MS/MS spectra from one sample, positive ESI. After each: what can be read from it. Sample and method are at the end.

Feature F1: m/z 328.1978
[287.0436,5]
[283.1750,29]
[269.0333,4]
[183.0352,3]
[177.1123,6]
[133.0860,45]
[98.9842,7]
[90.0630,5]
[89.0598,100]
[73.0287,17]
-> [M+NH4]+ of C13H26O8; a weak lead is O=COCCOCCOCCOCCOCCOCCO or something close to it. Likely class: Carboxylic acids and derivatives. Elutes at 1.3 min.
Chance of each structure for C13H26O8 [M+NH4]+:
- O=COCCOCCOCCOCCOCCOCCO 43%
- none of these 57%

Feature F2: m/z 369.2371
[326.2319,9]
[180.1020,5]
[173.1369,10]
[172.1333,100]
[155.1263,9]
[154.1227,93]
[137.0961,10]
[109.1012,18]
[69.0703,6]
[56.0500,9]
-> Ion formula probably C19H33N2O5+. Elutes at 2.6 min.

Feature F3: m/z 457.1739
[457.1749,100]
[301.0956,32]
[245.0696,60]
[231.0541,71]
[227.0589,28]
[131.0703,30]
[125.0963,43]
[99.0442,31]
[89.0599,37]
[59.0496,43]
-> Fragments with one fitting formula: 125.0963 C8H13O+, 99.0442 C5H7O2+, 89.0599 C4H9O2+, 59.0496 C3H7O+. Often a marker: 89.0599 (polyethylene glycol unit); isomers are possible. Formula: undetermined. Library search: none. Elutes at 2.9 min.

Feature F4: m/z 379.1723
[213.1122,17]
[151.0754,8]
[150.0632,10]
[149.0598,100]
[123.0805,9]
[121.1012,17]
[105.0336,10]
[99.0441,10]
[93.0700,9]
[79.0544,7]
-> Fragments with one fitting formula: 121.1012 C9H13+, 93.0700 C7H9+, 79.0544 C6H7+. Candidate ion formulas, none certain: C18H28NaO7+, score 0.13; C15H27N2O9+, score 0.09. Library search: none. Elutes at 3.3 min.

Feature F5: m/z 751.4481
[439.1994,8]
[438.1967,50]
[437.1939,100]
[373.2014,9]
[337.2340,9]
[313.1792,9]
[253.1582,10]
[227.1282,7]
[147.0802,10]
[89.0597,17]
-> Fragments with one fitting formula: 89.0597 C4H9O2+. Often a marker: 89.0597 (polyethylene glycol unit); isomers are possible. Formula: undetermined. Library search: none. Elutes at 3.7 min.

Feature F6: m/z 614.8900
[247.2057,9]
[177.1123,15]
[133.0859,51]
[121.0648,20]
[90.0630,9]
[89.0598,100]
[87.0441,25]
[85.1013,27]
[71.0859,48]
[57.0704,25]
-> Fragments with one fitting formula: 89.0598 C4H9O2+, 87.0441 C4H7O2+, 85.1013 C6H13+, 71.0859 C5H11+, 57.0704 C4H9+. Often a marker: 89.0598 (polyethylene glycol unit); isomers are possible. Formula: undetermined. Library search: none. Elutes at 4.3 min.

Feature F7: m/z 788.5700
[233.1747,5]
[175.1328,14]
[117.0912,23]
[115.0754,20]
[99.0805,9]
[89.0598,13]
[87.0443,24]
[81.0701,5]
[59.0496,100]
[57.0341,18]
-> Ion formula probably C39H82NO14+. Elutes at 6.0 min.

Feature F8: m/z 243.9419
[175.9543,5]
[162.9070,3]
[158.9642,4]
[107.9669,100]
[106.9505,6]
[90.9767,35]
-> Reads as inorganic or metal-containing ion. Elutes at 7.6 min.

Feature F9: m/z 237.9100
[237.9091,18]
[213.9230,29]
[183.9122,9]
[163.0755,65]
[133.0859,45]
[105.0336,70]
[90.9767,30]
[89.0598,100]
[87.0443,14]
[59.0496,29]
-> Formula: undetermined. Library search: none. Elutes at 8.3 min.

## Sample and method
Sample origin: Homo sapiens
MS platform: Q Exactive
Sample: method: C18 reverse phase, positive ESI, Q Exactive; time: day 0; material: oral cavity swab; extract: ethanol-water (9:1)
Accession: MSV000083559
